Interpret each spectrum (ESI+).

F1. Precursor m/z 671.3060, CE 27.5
55.0552:64 = C4H7+
83.0499:100 = C5H7O+
91.0548:12 = C7H7+
105.0705:11 = C8H9+
119.0861:14 = C9H11+
143.0861:11 = C11H11+
145.1015:12 = C11H13+
157.1014:20 = C12H13+
171.1167:24 = C13H15+
173.0961:13 = C12H13O+
183.1169:18 = C14H15+
185.1328:19 = C14H17+
199.1120:13 = C14H15O+
213.1276:28 = C15H17O+
245.1540:11 = C16H21O2+
273.1458:11
373.1784:11
391.1913:12 = C25H27O4+
433.2016:19 = C27H29O5+
451.2122:22 = C27H31O6+
493.2226:10 = C29H33O7+ (loss of C7H14O5)
511.2334:12 = C29H35O8+ (loss of C7H12O4)
Ion C36H47O12+, likely [M+H]+ of C36H46O12; structure open. Estimated probability 0.83.

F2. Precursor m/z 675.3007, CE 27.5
55.0551:88 = C4H7+
81.0706:21 = C6H9+
83.0498:100 = C5H7O+
91.0548:27 = C7H7+
95.0862:21 = C7H11+
105.0703:35 = C8H9+
119.0859:29 = C9H11+
157.1013:27 = C12H13+
169.1013:24 = C13H13+
171.1170:54 = C13H15+
183.1171:42 = C14H15+
185.1326:29 = C14H17+
213.1275:30 = C15H17O+
231.1381:25 = C15H19O2+
259.1297:22
261.1640:22 = C20H21+
321.1844:22
391.1894:23
419.1854:33 = C26H27O5+
437.1960:57 = C26H29O6+
455.2041:25
515.2275:28 = C28H35O9+ (loss of C7H12O4)
Ion C35H47O13+, likely [M+H]+ of C35H46O13; structure open. Estimated probability 0.88.

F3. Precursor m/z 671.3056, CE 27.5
55.0551:57 = C4H7+
83.0498:100 = C5H7O+
91.0547:11 = C7H7+
105.0705:13 = C8H9+
119.0858:14 = C9H11+
131.0860:10 = C10H11+
145.1016:11 = C11H13+
147.0803:10 = C10H11O+
157.1015:13 = C12H13+
169.1017:11 = C13H13+
171.1169:26 = C13H15+
173.0960:12 = C12H13O+
183.1171:18 = C14H15+
185.1325:19 = C14H17+
199.1117:12 = C14H15O+
211.1121:10 = C15H15O+
213.1276:25 = C15H17O+
245.1541:9 = C16H21O2+
373.1810:10 = C25H25O3+
391.1918:11 = C25H27O4+
433.2016:16 = C27H29O5+
451.2117:25 = C27H31O6+
Ion C36H47O12+, likely [M+H]+ of C36H46O12; structure open. Estimated probability 0.82.

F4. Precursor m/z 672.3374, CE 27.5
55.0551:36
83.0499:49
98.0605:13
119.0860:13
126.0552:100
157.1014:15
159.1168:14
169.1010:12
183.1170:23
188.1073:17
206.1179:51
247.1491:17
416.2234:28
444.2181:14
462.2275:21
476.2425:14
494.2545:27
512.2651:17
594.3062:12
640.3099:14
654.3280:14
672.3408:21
Neutral losses: H2O to 654.3280. Ranked ion formulas (unconfirmed): C36H50NO11+ (score 0.77, explains 86%). Under C36H50NO11+: peaks explained: 654.3280 C36H48NO10+, 594.3062 C34H44NO8+, 512.2651 C29H38NO7+, 494.2545 C29H36NO6+, 462.2275 C28H32NO5+, 416.2234 C27H30NO3+, 247.1491 C19H19+, 206.1179 C12H16NO2+, 188.1073 C12H14NO+, 183.1170 C14H15+, 169.1010 C13H13+, 159.1168 C12H15+, 157.1014 C12H13+, 126.0552 C6H8NO2+, 119.0860 C9H11+, 98.0605 C5H8NO+, 83.0499 C5H7O+, 55.0551 C4H7+. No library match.

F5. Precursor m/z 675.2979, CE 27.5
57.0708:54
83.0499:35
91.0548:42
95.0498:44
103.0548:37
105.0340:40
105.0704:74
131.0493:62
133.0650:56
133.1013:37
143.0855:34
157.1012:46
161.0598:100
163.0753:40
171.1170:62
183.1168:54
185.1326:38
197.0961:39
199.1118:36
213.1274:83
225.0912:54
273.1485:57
Small ions: 171.1170 C13H15+, 157.1012 C12H13+, 143.0855 C11H11+, 133.1013 C10H13+, 105.0704 C8H9+, 103.0548 C8H7+, 95.0498 C6H7O+, 91.0548 C7H7+, 83.0499 C5H7O+. Commonly read as 91.0548 (benzyl or tropylium), though other structures fit. Ranked ion formulas (unconfirmed): C30H47N2O15+ (score 0.40, explains 95%). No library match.

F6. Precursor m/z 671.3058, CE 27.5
55.0552:70 = C4H7+
83.0498:100 = C5H7O+
91.0549:18 = C7H7+
105.0704:29 = C8H9+
119.0858:19 = C9H11+
131.0861:17 = C10H11+
133.1011:19 = C10H13+
143.0859:18 = C11H11+
157.1014:29 = C12H13+
161.0600:18 = C10H9O2+
171.1170:52 = C13H15+
183.1171:35 = C14H15+
185.1325:37 = C14H17+
213.1273:47 = C15H17O+
245.1540:30 = C16H21O2+
273.1475:20
359.1637:19
373.1814:19 = C25H25O3+
401.1742:23
419.1858:19 = C26H27O5+
433.2018:35 = C27H29O5+
451.2116:34 = C27H31O6+
Ion C36H47O12+, likely [M+H]+ of C36H46O12; structure open. Estimated probability 0.83.

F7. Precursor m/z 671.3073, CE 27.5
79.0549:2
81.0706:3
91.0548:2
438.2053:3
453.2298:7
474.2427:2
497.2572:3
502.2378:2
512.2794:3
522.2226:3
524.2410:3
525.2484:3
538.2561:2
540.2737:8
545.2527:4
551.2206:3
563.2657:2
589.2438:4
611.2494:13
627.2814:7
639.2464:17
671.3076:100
Small ions: 91.0548 C7H7+, 81.0706 C6H9+, 79.0549 C6H7+. No confident formula. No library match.

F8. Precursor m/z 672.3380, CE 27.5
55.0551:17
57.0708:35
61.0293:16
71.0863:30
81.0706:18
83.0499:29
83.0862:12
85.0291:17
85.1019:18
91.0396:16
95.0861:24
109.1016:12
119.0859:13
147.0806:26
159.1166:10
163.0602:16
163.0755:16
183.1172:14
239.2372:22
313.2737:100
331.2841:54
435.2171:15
Small ions: 119.0859 C9H11+, 109.1016 C8H13+, 95.0861 C7H11+, 91.0396 C3H7O3+, 85.1019 C6H13+, 85.0291 C4H5O2+, 83.0862 C6H11+, 83.0499 C5H7O+, 81.0706 C6H9+. No confident formula. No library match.

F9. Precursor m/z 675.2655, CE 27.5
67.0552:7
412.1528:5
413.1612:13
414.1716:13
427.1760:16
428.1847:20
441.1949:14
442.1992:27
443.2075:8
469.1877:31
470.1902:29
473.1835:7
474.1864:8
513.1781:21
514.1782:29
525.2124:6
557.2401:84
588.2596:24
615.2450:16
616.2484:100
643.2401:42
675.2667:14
Neutral losses: CH4O to 643.2401, C2H4O2 to 615.2450. No confident formula. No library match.

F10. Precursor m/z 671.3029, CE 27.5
55.0552:71 = C4H7+
83.0499:100 = C5H7O+
91.0549:23 = C7H7+
103.0547:29 = C8H7+
105.0703:24 = C8H9+
119.0860:21 = C9H11+
131.0494:55 = C9H7O+
133.1016:19 = C10H13+
143.0858:18 = C11H11+
156.0933:16 = C12H12+•
157.1014:25 = C12H13+
159.0805:17 = C11H11O+
161.0600:19 = C10H9O2+
169.1013:19 = C13H13+
170.1095:16 = C13H14+•
171.1170:43 = C13H15+
183.1167:30 = C14H15+
185.1326:30 = C14H17+
199.1120:18 = C14H15O+
213.1275:42 = C15H17O+
273.1487:24 = C17H21O3+
405.2057:20
Ion C36H47O12+, likely [M+H]+ of C36H46O12; structure open. Estimated probability 0.80.

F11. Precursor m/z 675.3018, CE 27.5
55.0551:30 = C4H7+
83.0499:40 = C5H7O+
91.0549:21 = C7H7+
103.0548:59 = C8H7+
105.0704:32 = C8H9+
117.0708:17 = C9H9+
119.0859:38 = C9H11+
131.0494:100 = C9H7O+
131.0858:21 = C10H11+
133.1017:17 = C10H13+
143.0853:25 = C11H11+
145.1015:18 = C11H13+
157.1013:38 = C12H13+
159.0806:18 = C11H11O+
159.1169:29 = C12H15+
161.0597:18 = C10H9O2+
169.1014:26 = C13H13+
171.1172:46 = C13H15+
177.0909:21 = C11H13O2+
183.1173:56 = C14H15+
185.1328:24 = C14H17+
419.1858:18 = C26H27O5+
Ion C35H47O13+, likely [M+H]+ of C35H46O13; structure open. Estimated probability 0.89.

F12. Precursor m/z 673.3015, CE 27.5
91.0549:6 = C7H7+
103.0547:45 = C8H7+
105.0706:5 = C8H9+
117.0702:5 = C9H9+
119.0859:6 = C9H11+
131.0494:100 = C9H7O+
145.0648:5 = C10H9O+
147.0806:12 = C10H11O+
157.1013:6 = C12H13+
159.0808:7 = C11H11O+
161.0964:7 = C11H13O+
171.1170:10 = C13H15+
173.0962:4 = C12H13O+
183.1169:5 = C14H15+
185.1328:5 = C14H17+
213.1271:4 = C15H17O+
231.1380:4 = C15H19O2+
259.1322:5
387.1963:8 = C26H27O3+
405.2065:8 = C26H29O4+
641.2604:6
673.3019:33 = C39H45O10+ (precursor)
Ion C39H45O10+, likely [M+H]+ of C39H44O10; structure open. Likely class: Prenol lipids. Estimated probability 0.83.

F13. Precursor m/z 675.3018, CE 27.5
55.0551:30 = C4H7+
83.0499:40 = C5H7O+
91.0549:21 = C7H7+
103.0548:59 = C8H7+
105.0704:32 = C8H9+
117.0708:17 = C9H9+
119.0859:38 = C9H11+
131.0494:100 = C9H7O+
131.0858:21 = C10H11+
133.1017:17 = C10H13+
143.0853:25 = C11H11+
145.1015:18 = C11H13+
157.1013:38 = C12H13+
159.0806:18 = C11H11O+
159.1169:29 = C12H15+
161.0597:18 = C10H9O2+
169.1014:26 = C13H13+
171.1172:46 = C13H15+
177.0909:21 = C11H13O2+
183.1173:56 = C14H15+
185.1328:24 = C14H17+
419.1858:18 = C26H27O5+
Ion C35H47O13+, likely [M+H]+ of C35H46O13; structure open. Estimated probability 0.89.

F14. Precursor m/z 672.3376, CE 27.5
55.0552:70 = C4H7+
83.0499:98 = C5H7O+
91.0548:24 = C7H7+
105.0704:20 = C8H9+
107.0859:15 = C8H11+
119.0859:34 = C9H11+
127.0756:52 = C7H11O2+
131.0493:17 = C9H7O+
131.0856:19 = C10H11+
133.1014:15 = C10H13+
145.1015:20 = C11H13+
157.1015:23 = C12H13+
159.1168:20 = C12H15+
169.1011:15 = C13H13+
171.1173:25 = C13H15+
183.1169:34 = C14H15+
206.1180:39 = C12H16NO2+
494.2544:25 = C29H36NO6+ (loss of C7H14O5)
512.2659:35 = C29H38NO7+ (loss of C7H12O4)
572.2862:18 = C31H42NO9+ (loss of C5H8O2)
612.3162:45
672.3386:100 = C36H50NO11+ (precursor)
Tentative composition C36H50NO11+. Estimated probability 0.63.

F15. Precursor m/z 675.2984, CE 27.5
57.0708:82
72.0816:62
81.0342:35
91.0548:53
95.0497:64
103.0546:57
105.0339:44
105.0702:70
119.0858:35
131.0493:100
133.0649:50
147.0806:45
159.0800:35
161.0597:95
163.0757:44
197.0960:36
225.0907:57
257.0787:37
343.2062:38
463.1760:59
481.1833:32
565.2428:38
Small ions: 119.0858 C9H11+, 105.0702 C8H9+, 103.0546 C8H7+, 95.0497 C6H7O+, 91.0548 C7H7+, 81.0342 C5H5O+. Commonly read as 91.0548 (benzyl or tropylium), though other structures fit. No confident formula. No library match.

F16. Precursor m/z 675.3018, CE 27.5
55.0551:30 = C4H7+
83.0499:40 = C5H7O+
91.0549:21 = C7H7+
103.0548:59 = C8H7+
105.0704:32 = C8H9+
117.0708:17 = C9H9+
119.0859:38 = C9H11+
131.0494:100 = C9H7O+
131.0858:21 = C10H11+
133.1017:17 = C10H13+
143.0853:25 = C11H11+
145.1015:18 = C11H13+
157.1013:38 = C12H13+
159.0806:18 = C11H11O+
159.1169:29 = C12H15+
161.0597:18 = C10H9O2+
169.1014:26 = C13H13+
171.1172:46 = C13H15+
177.0909:21 = C11H13O2+
183.1173:56 = C14H15+
185.1328:24 = C14H17+
419.1858:18 = C26H27O5+
Ion C35H47O13+, likely [M+H]+ of C35H46O13; structure open. Estimated probability 0.89.

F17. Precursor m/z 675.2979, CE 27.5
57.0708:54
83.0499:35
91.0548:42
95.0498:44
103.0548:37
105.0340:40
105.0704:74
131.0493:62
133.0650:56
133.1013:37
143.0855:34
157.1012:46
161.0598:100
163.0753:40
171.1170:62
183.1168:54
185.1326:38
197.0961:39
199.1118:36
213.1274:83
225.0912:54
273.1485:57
Small ions: 171.1170 C13H15+, 157.1012 C12H13+, 143.0855 C11H11+, 133.1013 C10H13+, 105.0704 C8H9+, 103.0548 C8H7+, 95.0498 C6H7O+, 91.0548 C7H7+, 83.0499 C5H7O+. Commonly read as 91.0548 (benzyl or tropylium), though other structures fit. Ranked ion formulas (unconfirmed): C30H47N2O15+ (score 0.40, explains 95%). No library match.

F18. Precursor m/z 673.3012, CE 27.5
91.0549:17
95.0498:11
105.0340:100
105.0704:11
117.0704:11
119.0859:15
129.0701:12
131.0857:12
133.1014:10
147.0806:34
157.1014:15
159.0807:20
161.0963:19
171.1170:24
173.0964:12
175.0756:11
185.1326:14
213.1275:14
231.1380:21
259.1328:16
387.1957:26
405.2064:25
Ranked ion formulas (unconfirmed): C39H45O10+ (score 0.81, explains 100%). The first would be C39H44O10 as [M+H]+. Under C39H45O10+: peaks explained: 405.2064 C26H29O4+, 387.1957 C26H27O3+, 259.1328 C16H19O3+, 231.1380 C15H19O2+, 213.1275 C15H17O+, 185.1326 C14H17+, 175.0756 C11H11O2+, 173.0964 C12H13O+, 171.1170 C13H15+, 161.0963 C11H13O+, 159.0807 C11H11O+, 157.1014 C12H13+, 147.0806 C10H11O+, 133.1014 C10H13+, 131.0857 C10H11+, 129.0701 C10H9+, 119.0859 C9H11+, 117.0704 C9H9+, 105.0704 C8H9+, 105.0340 C7H5O+, 95.0498 C6H7O+, 91.0549 C7H7+. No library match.

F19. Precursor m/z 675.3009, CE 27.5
69.0343:40 = C4H5O+
81.0705:37 = C6H9+
91.0550:41 = C7H7+
93.0707:36 = C7H9+
105.0705:60 = C8H9+
119.0860:58 = C9H11+
133.0653:35 = C9H9O+
143.0854:38 = C11H11+
147.0806:42 = C10H11O+
157.1016:61 = C12H13+
169.1013:52 = C13H13+
171.1169:100 = C13H15+
183.1171:78 = C14H15+
185.1326:67 = C14H17+
199.1121:36 = C14H15O+
213.1279:59 = C15H17O+
261.1651:39 = C20H21+
391.1905:38 = C25H27O4+
419.1862:36 = C26H27O5+
437.1949:53
451.2129:35 = C27H31O6+
469.2218:40 = C27H33O7+
Tentative composition C35H47O13+. Estimated probability 0.63.

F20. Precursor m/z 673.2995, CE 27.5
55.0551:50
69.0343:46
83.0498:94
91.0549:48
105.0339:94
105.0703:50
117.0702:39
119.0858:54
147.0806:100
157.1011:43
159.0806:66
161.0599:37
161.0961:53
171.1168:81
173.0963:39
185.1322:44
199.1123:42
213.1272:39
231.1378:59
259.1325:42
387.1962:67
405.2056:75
Small ions: 171.1168 C13H15+, 161.0961 C11H13O+, 157.1011 C12H13+, 119.0858 C9H11+, 117.0702 C9H9+, 105.0703 C8H9+, 91.0549 C7H7+, 83.0498 C5H7O+. Commonly read as 91.0549 (benzyl or tropylium), though other structures fit. No confident formula. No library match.

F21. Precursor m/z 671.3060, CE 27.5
55.0551:73 = C4H7+
83.0498:100 = C5H7O+
91.0546:18 = C7H7+
105.0704:35 = C8H9+
119.0859:25 = C9H11+
131.0858:18 = C10H11+
145.1015:19 = C11H13+
157.1013:27 = C12H13+
161.0598:28 = C10H9O2+
169.1015:21 = C13H13+
171.1170:55 = C13H15+
173.0964:20 = C12H13O+
183.1170:45 = C14H15+
185.1326:36 = C14H17+
199.1117:25 = C14H15O+
213.1274:57 = C15H17O+
245.1536:19 = C16H21O2+
273.1483:22
359.1643:20 = C24H23O3+
373.1793:23
433.2015:39 = C27H29O5+
451.2123:39 = C27H31O6+
Ion C36H47O12+, likely [M+H]+ of C36H46O12; structure open. Estimated probability 0.83.

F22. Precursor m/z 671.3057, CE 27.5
55.0551:67 = C4H7+
83.0499:100 = C5H7O+
91.0547:18 = C7H7+
105.0703:26 = C8H9+
119.0860:18 = C9H11+
133.1014:16 = C10H13+
156.0936:19 = C12H12+•
157.1014:25 = C12H13+
161.0599:17 = C10H9O2+
171.1170:51 = C13H15+
183.1169:27 = C14H15+
185.1327:37 = C14H17+
199.1120:15 = C14H15O+
213.1276:38 = C15H17O+
245.1540:33 = C16H21O2+
273.1493:14 = C17H21O3+
359.1640:15 = C24H23O3+
373.1801:25 = C25H25O3+
401.1760:25 = C26H25O4+
419.1848:22
433.2010:40 = C27H29O5+
451.2127:33 = C27H31O6+
Ion C36H47O12+, likely [M+H]+ of C36H46O12; structure open. Estimated probability 0.83.

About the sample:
Organism listed for the study: Melia azedarach
Mass spectrometer: Q Exactive
Title: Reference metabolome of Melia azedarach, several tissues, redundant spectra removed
